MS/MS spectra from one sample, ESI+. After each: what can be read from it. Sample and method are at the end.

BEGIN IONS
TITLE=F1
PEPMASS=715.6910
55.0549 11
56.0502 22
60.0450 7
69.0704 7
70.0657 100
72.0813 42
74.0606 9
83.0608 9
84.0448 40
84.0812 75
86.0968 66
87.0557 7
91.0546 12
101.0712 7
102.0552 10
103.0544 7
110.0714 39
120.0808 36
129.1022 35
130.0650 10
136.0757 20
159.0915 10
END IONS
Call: Candidate ion formulas, none certain: C43H91N2O5+ (score 0.66, explains 94%). Assuming C43H91N2O5+: main product ions: 136.0757 C8H10NO+, 130.0650 C9H8N+, 129.1022 C6H13N2O+, 120.0808 C8H10N+, 103.0544 C8H7+, 102.0552 C4H8NO2+, 101.0712 C4H9N2O+, 91.0546 C7H7+, 87.0557 C3H7N2O+, 86.0968 C5H12N+, 84.0812 C5H10N+, 84.0448 C4H6NO+, 83.0608 C4H7N2+, 74.0606 C3H8NO+, 72.0813 C4H10N+, 70.0657 C4H8N+, 69.0704 C5H9+, 60.0450 C2H6NO+, 56.0502 C3H6N+, 55.0549 C4H7+. Elutes at 2.5 min.

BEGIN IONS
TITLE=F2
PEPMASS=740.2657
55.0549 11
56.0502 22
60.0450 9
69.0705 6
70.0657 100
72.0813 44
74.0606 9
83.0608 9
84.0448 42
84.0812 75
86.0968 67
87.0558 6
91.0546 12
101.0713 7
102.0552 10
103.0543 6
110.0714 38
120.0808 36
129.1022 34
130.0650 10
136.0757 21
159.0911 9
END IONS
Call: Small ions: 130.0650 C9H8N+, 120.0808 C8H10N+, 110.0714 C5H8N3+, 103.0543 C8H7+, 102.0552 C4H8NO2+, 101.0713 C4H9N2O+, 91.0546 C7H7+, 87.0558 C3H7N2O+, 86.0968 C5H12N+, 84.0812 C5H10N+, 84.0448 C4H6NO+, 83.0608 C4H7N2+, 74.0606 C3H8NO+, 72.0813 C4H10N+, 70.0657 C4H8N+, 69.0705 C5H9+, 60.0450 C2H6NO+, 56.0502 C3H6N+, 55.0549 C4H7+. Candidate ion formulas, none certain: C36H42N3O14+ (score 0.11, explains 97%). Elutes at 2.5 min.

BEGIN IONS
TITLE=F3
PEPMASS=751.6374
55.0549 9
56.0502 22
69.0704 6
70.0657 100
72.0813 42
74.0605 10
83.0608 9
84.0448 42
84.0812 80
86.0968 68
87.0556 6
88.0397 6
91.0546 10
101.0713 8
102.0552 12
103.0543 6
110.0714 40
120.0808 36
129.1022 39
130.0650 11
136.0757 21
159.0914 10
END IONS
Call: Small ions: 159.0914 C10H11N2+, 130.0650 C9H8N+, 120.0808 C8H10N+, 110.0714 C5H8N3+, 103.0543 C8H7+, 102.0552 C4H8NO2+, 101.0713 C4H9N2O+, 91.0546 C7H7+, 88.0397 C3H6NO2+, 87.0556 C3H7N2O+, 86.0968 C5H12N+, 84.0812 C5H10N+, 84.0448 C4H6NO+, 83.0608 C4H7N2+, 74.0605 C3H8NO+, 72.0813 C4H10N+, 70.0657 C4H8N+, 69.0704 C5H9+, 56.0502 C3H6N+, 55.0549 C4H7+. Elutes at 2.5 min.

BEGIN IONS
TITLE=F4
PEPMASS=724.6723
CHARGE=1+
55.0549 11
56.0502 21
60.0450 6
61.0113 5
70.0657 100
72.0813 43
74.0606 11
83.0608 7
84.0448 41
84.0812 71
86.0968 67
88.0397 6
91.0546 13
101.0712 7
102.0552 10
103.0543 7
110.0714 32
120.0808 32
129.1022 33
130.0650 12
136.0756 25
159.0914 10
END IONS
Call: Small ions: 159.0914 C10H11N2+, 130.0650 C9H8N+, 120.0808 C8H10N+, 110.0714 C5H8N3+, 103.0543 C8H7+, 102.0552 C4H8NO2+, 101.0712 C4H9N2O+, 91.0546 C7H7+, 88.0397 C3H6NO2+, 86.0968 C5H12N+, 84.0812 C5H10N+, 84.0448 C4H6NO+, 83.0608 C4H7N2+, 74.0606 C3H8NO+, 72.0813 C4H10N+, 70.0657 C4H8N+, 60.0450 C2H6NO+, 56.0502 C3H6N+, 55.0549 C4H7+. Candidate ion formulas, none certain: C47H86N3O2+ (score 0.08, explains 100%). Elutes at 2.5 min.

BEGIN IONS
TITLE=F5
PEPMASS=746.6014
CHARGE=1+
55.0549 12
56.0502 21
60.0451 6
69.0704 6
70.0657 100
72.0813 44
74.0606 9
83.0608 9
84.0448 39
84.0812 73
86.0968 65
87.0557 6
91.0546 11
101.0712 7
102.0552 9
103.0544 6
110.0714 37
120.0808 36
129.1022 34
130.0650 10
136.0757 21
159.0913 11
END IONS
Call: Small ions: 159.0913 C10H11N2+, 130.0650 C9H8N+, 120.0808 C8H10N+, 110.0714 C5H8N3+, 103.0544 C8H7+, 102.0552 C4H8NO2+, 101.0712 C4H9N2O+, 91.0546 C7H7+, 87.0557 C3H7N2O+, 86.0968 C5H12N+, 84.0812 C5H10N+, 84.0448 C4H6NO+, 83.0608 C4H7N2+, 74.0606 C3H8NO+, 72.0813 C4H10N+, 70.0657 C4H8N+, 69.0704 C5H9+, 60.0451 C2H6NO+, 56.0502 C3H6N+, 55.0549 C4H7+. Elutes at 2.5 min.

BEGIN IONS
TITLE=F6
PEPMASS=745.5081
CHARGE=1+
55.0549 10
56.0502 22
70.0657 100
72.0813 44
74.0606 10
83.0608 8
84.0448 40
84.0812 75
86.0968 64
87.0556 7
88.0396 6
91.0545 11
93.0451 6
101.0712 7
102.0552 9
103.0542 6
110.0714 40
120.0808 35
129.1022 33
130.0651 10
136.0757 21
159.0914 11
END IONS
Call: Small ions: 159.0914 C10H11N2+, 130.0651 C9H8N+, 120.0808 C8H10N+, 110.0714 C5H8N3+, 103.0542 C8H7+, 102.0552 C4H8NO2+, 101.0712 C4H9N2O+, 93.0451 C5H5N2+, 91.0545 C7H7+, 88.0396 C3H6NO2+, 87.0556 C3H7N2O+, 86.0968 C5H12N+, 84.0812 C5H10N+, 84.0448 C4H6NO+, 83.0608 C4H7N2+, 74.0606 C3H8NO+, 72.0813 C4H10N+, 70.0657 C4H8N+, 56.0502 C3H6N+, 55.0549 C4H7+. Elutes at 2.6 min.

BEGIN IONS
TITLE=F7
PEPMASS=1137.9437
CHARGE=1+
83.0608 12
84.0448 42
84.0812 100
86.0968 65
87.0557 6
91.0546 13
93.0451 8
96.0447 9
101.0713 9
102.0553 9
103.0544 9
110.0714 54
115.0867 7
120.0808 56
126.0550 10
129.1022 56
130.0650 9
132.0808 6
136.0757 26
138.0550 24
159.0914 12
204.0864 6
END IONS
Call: Small ions: 159.0914 C10H11N2+, 132.0808 C9H10N+, 130.0650 C9H8N+, 120.0808 C8H10N+, 115.0867 C5H11N2O+, 110.0714 C5H8N3+, 103.0544 C8H7+, 102.0553 C4H8NO2+, 101.0713 C4H9N2O+, 96.0447 C5H6NO+, 93.0451 C5H5N2+, 91.0546 C7H7+, 87.0557 C3H7N2O+, 86.0968 C5H12N+, 84.0812 C5H10N+, 84.0448 C4H6NO+, 83.0608 C4H7N2+. Elutes at 2.6 min.

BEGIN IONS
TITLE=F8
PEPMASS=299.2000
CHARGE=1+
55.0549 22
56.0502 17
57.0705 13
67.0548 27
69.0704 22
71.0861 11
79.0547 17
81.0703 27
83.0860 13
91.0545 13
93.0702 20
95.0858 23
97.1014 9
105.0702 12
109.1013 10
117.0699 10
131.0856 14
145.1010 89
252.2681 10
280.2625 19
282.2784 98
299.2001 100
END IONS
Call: Ion formula C20H27O2+; adduct and structure open. (p = 0.94). Elutes at 2.8 min.
Fragment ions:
  55.0549: C4H7+
  57.0705: C4H9+
  67.0548: C5H7+
  69.0704: C5H9+
  71.0861: C5H11+
  79.0547: C6H7+
  81.0703: C6H9+
  83.0860: C6H11+
  91.0545: C7H7+
  93.0702: C7H9+
  95.0858: C7H11+
  97.1014: C7H13+
  105.0702: C8H9+
  109.1013: C8H13+
  117.0699: C9H9+
  131.0856: C10H11+
  145.1010: C11H13+
  299.2001: precursor

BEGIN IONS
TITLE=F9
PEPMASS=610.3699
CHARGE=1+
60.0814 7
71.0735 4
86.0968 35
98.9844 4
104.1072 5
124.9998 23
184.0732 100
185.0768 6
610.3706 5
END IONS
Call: Tentatively the lipid PC 21:1;O2 (C29H56NO10P, [M+H]+). (p = 0.97). Elutes at 3.0 min.
Fragment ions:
  60.0814: C3H10N+
  86.0968: C5H12N+
  104.1072: C5H14NO+
  124.9998: C2H6O4P+
  184.0732: C5H15NO4P+
  610.3706: precursor

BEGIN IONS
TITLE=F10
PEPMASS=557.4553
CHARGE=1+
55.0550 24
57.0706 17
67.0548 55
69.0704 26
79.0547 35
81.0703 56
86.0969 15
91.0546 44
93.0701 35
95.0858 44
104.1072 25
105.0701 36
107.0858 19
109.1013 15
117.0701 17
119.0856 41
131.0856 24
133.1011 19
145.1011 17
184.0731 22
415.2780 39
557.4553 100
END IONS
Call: Small ions: 145.1011 C11H13+, 133.1011 C10H13+, 131.0856 C10H11+, 119.0856 C9H11+, 117.0701 C9H9+, 109.1013 C8H13+, 107.0858 C8H11+, 105.0701 C8H9+, 104.1072 C5H14NO+, 95.0858 C7H11+, 93.0701 C7H9+, 91.0546 C7H7+, 86.0969 C5H12N+, 81.0703 C6H9+, 79.0547 C6H7+, 69.0704 C5H9+, 67.0548 C5H7+, 57.0706 C4H9+, 55.0550 C4H7+. Elutes at 3.0 min.

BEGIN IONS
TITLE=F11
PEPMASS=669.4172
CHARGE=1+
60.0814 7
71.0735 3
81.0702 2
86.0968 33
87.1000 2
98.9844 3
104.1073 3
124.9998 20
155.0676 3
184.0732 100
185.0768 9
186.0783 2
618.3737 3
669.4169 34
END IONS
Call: Small ions: 86.0968 C5H12N+, 60.0814 C3H10N+. Elutes at 3.0 min.

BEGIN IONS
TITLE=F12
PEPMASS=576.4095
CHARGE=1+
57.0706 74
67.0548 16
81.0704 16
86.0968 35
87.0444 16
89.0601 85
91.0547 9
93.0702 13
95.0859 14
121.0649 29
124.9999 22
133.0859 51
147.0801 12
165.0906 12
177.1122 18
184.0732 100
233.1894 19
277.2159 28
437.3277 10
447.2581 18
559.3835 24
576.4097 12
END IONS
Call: Neutral losses: NH3 to 559.3835. Small ions: 121.0649 C8H9O+, 95.0859 C7H11+, 93.0702 C7H9+, 91.0547 C7H7+, 89.0601 C4H9O2+, 87.0444 C4H7O2+, 86.0968 C5H12N+, 81.0704 C6H9+, 67.0548 C5H7+, 57.0706 C4H9+. Elutes at 3.0 min.

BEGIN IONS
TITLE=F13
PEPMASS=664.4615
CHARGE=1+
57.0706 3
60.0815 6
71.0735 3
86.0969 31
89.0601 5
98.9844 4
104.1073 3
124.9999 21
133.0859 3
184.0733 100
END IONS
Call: Small ions: 89.0601 C4H9O2+, 86.0969 C5H12N+, 60.0815 C3H10N+. Elutes at 3.0 min.

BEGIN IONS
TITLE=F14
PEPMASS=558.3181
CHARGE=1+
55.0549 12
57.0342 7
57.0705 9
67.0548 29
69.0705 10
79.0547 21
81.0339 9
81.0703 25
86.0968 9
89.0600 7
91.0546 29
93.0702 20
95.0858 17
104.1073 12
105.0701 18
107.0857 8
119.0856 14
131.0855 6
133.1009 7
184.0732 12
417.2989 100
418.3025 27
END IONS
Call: Ion formula C28H49NO8P+; adduct and structure open. Class: Glycerophospholipids. (p = 1.00). Elutes at 3.0 min.
Fragment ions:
  55.0549: C4H7+
  57.0342: C3H5O+
  57.0705: C4H9+
  67.0548: C5H7+
  69.0705: C5H9+
  79.0547: C6H7+
  81.0339: C5H5O+
  81.0703: C6H9+
  86.0968: C5H12N+
  91.0546: C7H7+
  93.0702: C7H9+
  95.0858: C7H11+
  104.1073: C5H14NO+
  105.0701: C8H9+
  107.0857: C8H11+
  119.0856: C9H11+
  131.0855: C10H11+
  133.1009: C10H13+
  184.0732: C5H15NO4P+

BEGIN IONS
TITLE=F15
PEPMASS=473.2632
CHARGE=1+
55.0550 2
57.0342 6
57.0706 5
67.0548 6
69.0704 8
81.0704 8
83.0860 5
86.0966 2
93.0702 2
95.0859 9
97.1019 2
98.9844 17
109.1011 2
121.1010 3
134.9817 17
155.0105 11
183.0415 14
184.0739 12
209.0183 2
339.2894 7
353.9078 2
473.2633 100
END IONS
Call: Small ions: 121.1010 C9H13+, 109.1011 C8H13+, 97.1019 C7H13+, 95.0859 C7H11+, 93.0702 C7H9+, 86.0966 C5H12N+, 83.0860 C6H11+, 81.0704 C6H9+, 69.0704 C5H9+, 67.0548 C5H7+, 57.0706 C4H9+, 57.0342 C3H5O+, 55.0550 C4H7+. Elutes at 3.8 min.

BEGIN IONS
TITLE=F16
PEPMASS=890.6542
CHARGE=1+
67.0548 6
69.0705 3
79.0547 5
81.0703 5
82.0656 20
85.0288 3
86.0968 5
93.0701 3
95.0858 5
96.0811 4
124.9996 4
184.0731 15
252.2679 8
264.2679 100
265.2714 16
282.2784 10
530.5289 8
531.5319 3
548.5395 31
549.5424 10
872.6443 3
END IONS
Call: Ion formula C48H92NO13+; adduct and structure open. Elutes at 3.8 min.

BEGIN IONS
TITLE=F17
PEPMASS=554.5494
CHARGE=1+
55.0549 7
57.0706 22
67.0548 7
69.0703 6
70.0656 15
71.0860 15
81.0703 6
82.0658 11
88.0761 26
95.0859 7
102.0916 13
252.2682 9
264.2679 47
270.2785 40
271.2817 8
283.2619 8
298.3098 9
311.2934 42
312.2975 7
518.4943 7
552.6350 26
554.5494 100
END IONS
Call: Ion formula C35H72NO3+; adduct and structure open. (p = 0.99). Elutes at 4.2 min.
Fragment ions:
  55.0549: C4H7+
  57.0706: C4H9+
  67.0548: C5H7+
  69.0703: C5H9+
  71.0860: C5H11+
  81.0703: C6H9+
  95.0859: C7H11+
  252.2682: C17H34N+
  270.2785: C17H36NO+
  298.3098: C19H40NO+
  554.5494: precursor

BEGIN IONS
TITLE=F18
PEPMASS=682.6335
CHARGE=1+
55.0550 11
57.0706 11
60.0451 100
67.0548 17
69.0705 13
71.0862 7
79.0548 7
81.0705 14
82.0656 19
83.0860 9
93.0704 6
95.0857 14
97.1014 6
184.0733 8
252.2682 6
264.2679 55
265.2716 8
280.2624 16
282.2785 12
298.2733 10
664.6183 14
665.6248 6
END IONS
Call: Tentative composition C42H84NO5+. (p = 0.68). Elutes at 4.3 min.
Fragment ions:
  55.0550: C4H7+
  57.0706: C4H9+
  60.0451: C2H6NO+
  67.0548: C5H7+
  69.0705: C5H9+
  71.0862: C5H11+
  79.0548: C6H7+
  81.0705: C6H9+
  82.0656: C5H8N+
  83.0860: C6H11+
  93.0704: C7H9+
  95.0857: C7H11+
  97.1014: C7H13+
  252.2682: C17H34N+
  282.2785: C18H36NO+

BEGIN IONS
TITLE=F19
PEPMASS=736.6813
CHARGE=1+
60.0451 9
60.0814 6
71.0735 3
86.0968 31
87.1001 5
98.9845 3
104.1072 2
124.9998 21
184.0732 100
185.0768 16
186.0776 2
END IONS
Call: Small ions: 86.0968 C5H12N+, 60.0814 C3H10N+, 60.0451 C2H6NO+. Elutes at 4.5 min.

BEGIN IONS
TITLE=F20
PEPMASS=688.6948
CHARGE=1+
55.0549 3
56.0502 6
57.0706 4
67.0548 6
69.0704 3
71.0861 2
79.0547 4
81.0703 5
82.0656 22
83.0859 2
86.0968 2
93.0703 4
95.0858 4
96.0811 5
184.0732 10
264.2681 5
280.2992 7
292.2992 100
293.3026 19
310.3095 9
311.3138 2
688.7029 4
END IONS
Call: Tentatively the lipid Cer 46:1;O2 (C46H91NO3, [M+H-H2O]+). (p = 0.59). Elutes at 4.6 min.
Fragment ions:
  56.0502: C3H6N+
  67.0548: C5H7+
  79.0547: C6H7+
  81.0703: C6H9+
  82.0656: C5H8N+
  95.0858: C7H11+
  96.0811: C6H10N+
  264.2681: C18H34N+
  280.2992: C19H38N+
  292.2992: C20H38N+
  688.7029: precursor

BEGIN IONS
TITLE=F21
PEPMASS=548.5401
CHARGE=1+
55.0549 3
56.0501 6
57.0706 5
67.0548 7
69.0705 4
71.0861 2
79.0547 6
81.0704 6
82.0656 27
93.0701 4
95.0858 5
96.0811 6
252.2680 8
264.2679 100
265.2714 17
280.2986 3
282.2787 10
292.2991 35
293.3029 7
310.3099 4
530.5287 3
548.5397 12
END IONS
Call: Ion formula C36H70NO2+; adduct and structure open. Elutes at 4.9 min.

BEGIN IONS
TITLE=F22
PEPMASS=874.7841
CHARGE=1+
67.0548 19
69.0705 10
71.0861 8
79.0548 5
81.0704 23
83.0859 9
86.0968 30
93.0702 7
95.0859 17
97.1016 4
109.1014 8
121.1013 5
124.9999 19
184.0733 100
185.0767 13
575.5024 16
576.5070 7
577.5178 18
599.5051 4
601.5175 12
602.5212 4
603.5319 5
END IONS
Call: Small ions: 109.1014 C8H13+, 95.0859 C7H11+, 93.0702 C7H9+, 86.0968 C5H12N+, 83.0859 C6H11+, 81.0704 C6H9+, 79.0548 C6H7+, 71.0861 C5H11+, 69.0705 C5H9+, 67.0548 C5H7+. Elutes at 5.0 min.

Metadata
Organism: Mus musculus
Mass spectrometer: Q Exactive Plus
Sample metadata: health: healthy; treatment: uninfected, no treatment; strain: C3H/HeJ; material: oesophagus; time: 17 days after infection; method: C8 column, positive mode, Q Exactive Plus
Study: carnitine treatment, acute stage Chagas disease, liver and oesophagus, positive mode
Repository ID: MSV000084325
